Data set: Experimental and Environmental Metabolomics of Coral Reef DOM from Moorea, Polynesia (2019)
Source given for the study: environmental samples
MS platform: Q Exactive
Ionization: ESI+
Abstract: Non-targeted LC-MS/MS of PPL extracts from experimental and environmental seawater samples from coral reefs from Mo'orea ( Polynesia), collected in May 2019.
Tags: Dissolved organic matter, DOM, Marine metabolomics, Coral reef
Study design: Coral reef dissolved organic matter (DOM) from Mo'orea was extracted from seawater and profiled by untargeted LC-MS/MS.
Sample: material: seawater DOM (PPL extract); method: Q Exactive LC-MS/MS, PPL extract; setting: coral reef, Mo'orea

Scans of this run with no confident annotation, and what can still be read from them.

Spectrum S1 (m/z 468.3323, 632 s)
109.1013 (10) "C8H13+";
127.1118 (23) "C8H15O+";
149.0235 (100) "C8H5O3+";
167.0340 (24) "C8H7O4+";
279.1594 (6) "C16H23O4+"
Call: Tentative composition C26H46NO6+.

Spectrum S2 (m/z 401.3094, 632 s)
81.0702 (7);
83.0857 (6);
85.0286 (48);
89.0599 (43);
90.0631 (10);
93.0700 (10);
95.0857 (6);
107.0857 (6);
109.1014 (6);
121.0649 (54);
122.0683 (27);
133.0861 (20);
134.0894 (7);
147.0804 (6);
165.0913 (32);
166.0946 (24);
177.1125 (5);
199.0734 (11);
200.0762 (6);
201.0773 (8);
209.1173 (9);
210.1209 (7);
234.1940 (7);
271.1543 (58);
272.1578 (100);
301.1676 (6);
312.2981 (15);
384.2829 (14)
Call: C22H42NO5+; most likely C22H38O5 as [M+NH4]+. No structure assigned. What was isolated is the M+1 isotope of that ion.

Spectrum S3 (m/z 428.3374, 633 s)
83.0857 (12) "C6H11+";
95.0856 (4) "C7H11+";
100.1122 (9);
109.1013 (4) "C8H13+";
113.0234 (5) "C5H5O3+";
128.0343 (67);
129.0184 (22) "C5H5O4+";
138.0188 (4);
139.0029 (6);
156.0293 (24) "C6H6NO4+";
157.0133 (8) "C6H5O5+";
175.1119 (4) "C12H15O+";
185.0810 (14) "C9H13O4+";
210.1127 (100) "C11H16NO3+";
212.0922 (5) "C10H14NO4+";
238.1078 (22);
271.1537 (5) "C14H23O5+";
284.1861 (44) "C15H26NO4+";
294.1706 (11);
312.1808 (12);
386.2542 (63);
428.3414 (4) "C24H46NO5+ (precursor)"
Call: The ion is C24H46NO5+. This scan alone may not settle the call.

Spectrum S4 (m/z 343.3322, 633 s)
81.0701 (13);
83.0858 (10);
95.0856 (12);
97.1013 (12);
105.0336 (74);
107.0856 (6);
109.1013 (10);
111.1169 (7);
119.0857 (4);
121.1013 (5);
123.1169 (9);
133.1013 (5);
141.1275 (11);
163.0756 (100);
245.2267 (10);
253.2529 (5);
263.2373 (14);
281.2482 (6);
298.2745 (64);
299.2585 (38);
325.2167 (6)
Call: Tentative composition C20H43N2O2+. This spectrum alone may not be enough to confirm it.

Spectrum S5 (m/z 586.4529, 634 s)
83.0857 (6) "C6H11+";
85.1013 (55) "C6H13+";
87.0442 (8) "C4H7O2+";
89.0598 (100) "C4H9O2+";
99.1169 (6) "C7H15+";
117.0911 (12) "C6H13O2+";
131.1068 (9) "C7H15O2+";
133.0860 (33) "C6H13O3+";
141.1639 (9) "C10H21+";
177.1123 (14) "C8H17O4+";
185.1902 (9) "C12H25O+";
229.2165 (22) "C14H29O2+";
239.1491 (4) "C10H23O6+";
273.2427 (18) "C16H33O3+";
569.4263 (4) "C29H61O10+ loss of NH3"
Call: Tentatively CCCCCCCCCCCOCCOCCOCCOCCOCCOCCOCCOCCOCCO or a related isomer (C29H60O10, [M+NH4]+). Likely class: Organooxygen compounds.

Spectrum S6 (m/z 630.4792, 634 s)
83.0857 (5) "C6H11+";
85.1014 (35) "C6H13+";
87.0442 (10) "C4H7O2+";
89.0598 (100) "C4H9O2+";
117.0911 (5) "C6H13O2+";
131.1069 (11) "C7H15O2+";
133.0860 (35) "C6H13O3+";
141.1639 (5) "C10H21+";
177.1123 (12) "C8H17O4+";
185.1904 (4) "C12H25O+";
229.2165 (15) "C14H29O2+";
273.2428 (10) "C16H33O3+";
283.1755 (4) "C12H27O7+";
327.2003 (4)
Call: Tentatively CCCCCCCCCCCOCCOCCOCCOCCOCCOCCOCCOCCOCCOCCO or a related isomer (C31H64O11, [M+NH4]+). Likely class: Organooxygen compounds.

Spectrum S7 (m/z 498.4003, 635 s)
83.0857 (6) "C6H11+";
85.1013 (47) "C6H13+";
87.0442 (8) "C4H7O2+";
89.0598 (100) "C4H9O2+";
99.1169 (5) "C7H15+";
117.0910 (10) "C6H13O2+";
131.1067 (8) "C7H15O2+";
133.0859 (18) "C6H13O3+";
141.1638 (6) "C10H21+";
177.1122 (10) "C8H17O4+";
185.1901 (5) "C12H25O+";
229.2164 (24) "C14H29O2+";
273.2425 (9) "C16H33O3+";
481.3739 (6) "C25H53O8+ loss of NH3"
Call: Tentatively CCCCCCCCCCCOCCOCCOCCOCCOCCOCCOCCO or a related isomer (C25H52O8, [M+NH4]+). Likely class: Organooxygen compounds.

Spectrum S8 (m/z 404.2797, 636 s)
111.0078 (4) "C5H3O3+";
129.0183 (100) "C5H5O4+";
157.0134 (7);
185.0811 (69) "C9H13O4+";
259.1544 (17)
Call: C24H38NO4+; most likely C24H34O4 as [M+NH4]+. No structure assigned. This scan alone may not settle the call.

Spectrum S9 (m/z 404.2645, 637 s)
111.0077 (4) "C5H3O3+";
129.0183 (100) "C5H5O4+";
157.0134 (8) "C6H5O5+";
185.0810 (73) "C9H13O4+";
259.1544 (18) "C13H23O5+"
Call: C20H38NO7+; most likely C20H34O7 as [M+NH4]+. No structure assigned. Likely class: Carboxylic acids and derivatives.

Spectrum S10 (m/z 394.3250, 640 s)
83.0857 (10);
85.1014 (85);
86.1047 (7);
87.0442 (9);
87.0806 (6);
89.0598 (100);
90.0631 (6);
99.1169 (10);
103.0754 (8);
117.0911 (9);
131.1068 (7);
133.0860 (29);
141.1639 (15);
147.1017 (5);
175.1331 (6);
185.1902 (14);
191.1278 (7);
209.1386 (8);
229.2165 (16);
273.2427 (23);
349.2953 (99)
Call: Low-mass fragments fit 147.1017 C7H15O3+, 141.1639 C10H21+, 133.0860 C6H13O3+, 131.1068 C7H15O2+, 117.0911 C6H13O2+, 103.0754 C5H11O2+, 99.1169 C7H15+, 89.0598 C4H9O2+, 87.0806 C5H11O+, 87.0442 C4H7O2+, 85.1014 C6H13+, 83.0857 C6H11+. Possible markers: 133.0860 (polyethylene glycol unit), 89.0598 (polyethylene glycol unit). No formula scored well. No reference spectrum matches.

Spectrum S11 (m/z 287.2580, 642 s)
81.0702 (4) "C6H9+";
83.0858 (8) "C6H11+";
85.0650 (8) "C5H9O+";
85.1014 (39) "C6H13+";
87.0443 (34) "C4H7O2+";
89.0599 (100);
123.1168 (4) "C9H15+";
129.0184 (37);
129.0912 (5) "C7H13O2+";
131.1069 (9) "C7H15O2+";
185.0811 (5);
269.1904 (7);
269.2271 (5)
Call: C17H35O3+; most likely C17H34O3 as [M+H]+. No structure assigned.
Possible structures for C17H34O3 [M+H]+ (probability): 1-[2-(2-prop-2-enoxyethoxy)ethoxy]decane, C=CCOCCOCCOCCCCCCCCCC: 0.44; other: 0.56

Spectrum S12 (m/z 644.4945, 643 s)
83.0858 (6) "C6H11+";
85.1014 (54) "C6H13+";
87.0443 (11) "C4H7O2+";
89.0599 (100) "C4H9O2+";
99.1170 (6) "C7H15+";
117.0912 (20) "C6H13O2+";
131.1069 (8) "C7H15O2+";
133.0861 (22) "C6H13O3+";
141.1639 (7) "C10H21+";
161.1175 (4) "C8H17O3+";
177.1124 (11) "C8H17O4+";
185.1903 (7) "C12H25O+";
229.2166 (23) "C14H29O2+";
244.1335 (5) "C15H18NO2+";
273.2428 (13) "C16H33O3+"
Call: Tentatively CCCCCCCCCCCCOCCOCCOCCOCCOCCOCCOCCOCCOCCOCCO or a related isomer (C32H66O11, [M+NH4]+). Likely class: Organooxygen compounds.

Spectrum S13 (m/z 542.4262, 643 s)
85.1014 (46) "C6H13+";
87.0442 (7) "C4H7O2+";
89.0599 (100) "C4H9O2+";
99.1170 (6) "C7H15+";
117.0912 (7) "C6H13O2+";
131.1068 (7) "C7H15O2+";
133.0861 (45) "C6H13O3+";
141.1640 (6) "C10H21+";
177.1125 (16) "C8H17O4+";
185.1903 (5) "C12H25O+";
229.2167 (12) "C14H29O2+";
273.2429 (8) "C16H33O3+";
327.2018 (5) "C14H31O8+";
525.3998 (6) "C27H57O9+ loss of NH3"
Call: Tentatively CCCCCCCCCCCOCCOCCOCCOCCOCCOCCOCCOCCO or a related isomer (C27H56O9, [M+NH4]+). Likely class: Organooxygen compounds.

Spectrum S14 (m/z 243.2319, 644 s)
83.0858 (8) "C6H11+";
85.1014 (100) "C6H13+";
87.0807 (32) "C5H11O+";
103.0755 (24) "C5H11O2+"
Call: C15H31O2+; most likely C15H30O2 as [M+H]+. No structure assigned.

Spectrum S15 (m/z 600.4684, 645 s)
83.0857 (7) "C6H11+";
85.1014 (61) "C6H13+";
87.0442 (10) "C4H7O2+";
89.0598 (100) "C4H9O2+";
99.1169 (6) "C7H15+";
117.0911 (17) "C6H13O2+";
131.1068 (9) "C7H15O2+";
133.0860 (20) "C6H13O3+";
141.1639 (9) "C10H21+";
161.1174 (4) "C8H17O3+";
177.1123 (12) "C8H17O4+";
185.1903 (8) "C12H25O+";
229.2165 (26) "C14H29O2+";
273.2427 (18) "C16H33O3+"
Call: [M+NH4]+ of C30H62O10; probably Polidocanol, CCCCCCCCCCCCOCCOCCOCCOCCOCCOCCOCCOCCOCCO or a near isomer. Likely class: Organooxygen compounds.

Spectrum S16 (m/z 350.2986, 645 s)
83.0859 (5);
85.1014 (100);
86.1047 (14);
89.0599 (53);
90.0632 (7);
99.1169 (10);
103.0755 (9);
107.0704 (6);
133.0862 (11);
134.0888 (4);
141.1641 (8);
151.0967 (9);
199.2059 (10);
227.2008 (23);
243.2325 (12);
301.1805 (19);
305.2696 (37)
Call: C19H41O5+; most likely C19H40O5 as [M+H]+. No structure assigned. Likely class: Organooxygen compounds. What was isolated is the M+1 isotope of that ion.

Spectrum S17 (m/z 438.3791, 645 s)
81.0701 (8) "C6H9+";
83.0858 (7) "C6H11+";
85.1014 (55) "C6H13+";
87.0442 (7) "C4H7O2+";
89.0599 (100);
93.0701 (6) "C7H9+";
95.0857 (8) "C7H11+";
97.0648 (8) "C6H9O+";
99.1169 (6) "C7H15+";
103.0391 (18) "C4H7O3+";
103.0755 (6) "C5H11O2+";
107.0858 (11) "C8H11+";
109.1012 (8) "C8H13+";
121.1012 (6) "C9H13+";
125.0964 (19) "C8H13O+";
131.1068 (7) "C7H15O2+";
133.0861 (47);
141.1642 (7) "C10H21+";
143.1068 (5) "C8H15O2+";
149.0235 (32);
151.0966 (6) "C6H15O4+";
177.1124 (22);
195.1231 (22) "C8H19O5+";
227.2009 (59) "C14H27O2+";
229.2167 (12) "C14H29O2+";
239.1493 (18) "C10H23O6+";
243.2321 (12);
393.3223 (65) "C21H45O6+ loss of C2H7N"
Call: C23H52NO6+; most likely C23H48O6 as [M+NH4]+. No structure assigned.

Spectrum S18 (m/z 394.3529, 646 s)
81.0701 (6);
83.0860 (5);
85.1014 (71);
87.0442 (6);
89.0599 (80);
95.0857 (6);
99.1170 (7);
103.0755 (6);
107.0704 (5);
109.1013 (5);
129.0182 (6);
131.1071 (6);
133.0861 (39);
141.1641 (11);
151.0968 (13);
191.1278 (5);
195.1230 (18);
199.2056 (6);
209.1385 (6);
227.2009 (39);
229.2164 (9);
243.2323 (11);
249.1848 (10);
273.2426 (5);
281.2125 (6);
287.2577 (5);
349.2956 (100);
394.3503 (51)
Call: Mass differences fit C2H7N to 349.2956. Low-mass fragments fit 151.0968 C6H15O4+, 141.1641 C10H21+, 133.0861 C6H13O3+, 131.1071 C7H15O2+, 129.0182 C5H5O4+, 109.1013 C8H13+, 103.0755 C5H11O2+, 99.1170 C7H15+, 95.0857 C7H11+, 89.0599 C4H9O2+, 87.0442 C4H7O2+, 85.1014 C6H13+, 83.0860 C6H11+, 81.0701 C6H9+. Possible markers: 133.0861 (polyethylene glycol unit), 89.0599 (polyethylene glycol unit). No formula scored well. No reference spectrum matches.

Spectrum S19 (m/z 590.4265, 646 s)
85.1014 (19) "C6H13+";
87.0442 (14) "C4H7O2+";
89.0598 (100);
121.0649 (28) "C8H9O+";
131.0704 (5) "C6H11O3+";
133.0860 (72);
135.0805 (4) "C9H11O+";
147.0806 (11) "C10H11O+";
149.0963 (7) "C10H13O+";
163.1119 (5) "C11H15O+";
165.0912 (20) "C10H13O2+";
177.1124 (20);
191.1068 (5) "C12H15O2+";
209.1175 (8) "C12H17O3+";
247.2058 (26) "C17H27O+";
291.2321 (40) "C19H31O2+";
335.2584 (7);
447.2591 (9) "C22H39O9+";
573.4007 (16) "C31H57O9+ loss of NH3";
590.4297 (5) "C31H60NO9+ (precursor)"
Call: Tentatively CCCCCCCCCc1ccc(OCCOCCOCCOCCOCCOCCOCCOCCO)cc1 or a related isomer (C31H56O9, [M+NH4]+). Likely class: Phenol ethers.
Possible structures for C31H56O9 [M+NH4]+ (probability): CCCCCCCCCc1ccc(OCCOCCOCCOCCOCCOCCOCCOCCO)cc1: 0.30; CCCCCCC(C)(C)c1ccc(OCCOCCOCCOCCOCCOCCOCCOCCO)cc1: 0.20; other: 0.50
